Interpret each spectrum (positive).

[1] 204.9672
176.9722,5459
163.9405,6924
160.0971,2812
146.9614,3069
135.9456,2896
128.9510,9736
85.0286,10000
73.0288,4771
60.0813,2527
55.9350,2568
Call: Precursor loses CO to 176.9722. Retention time: 1.3 min.

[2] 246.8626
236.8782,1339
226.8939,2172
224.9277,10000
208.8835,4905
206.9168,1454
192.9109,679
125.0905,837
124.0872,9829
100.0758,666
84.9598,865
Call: Likely inorganic or metal-containing ion. Retention time: 1.2 min.

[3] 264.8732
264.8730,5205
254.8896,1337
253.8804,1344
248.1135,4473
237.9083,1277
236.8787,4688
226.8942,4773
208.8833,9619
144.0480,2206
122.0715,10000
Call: Precursor loses CO to 236.8787. Retention time: 1.3 min.

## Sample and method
Organism: Mus musculus
MS platform: Q Exactive
Material: feces
Method: C18 positive mode DDA Q Exactive
Data set: Maternal Infant Mouse Antibiotics
Accession: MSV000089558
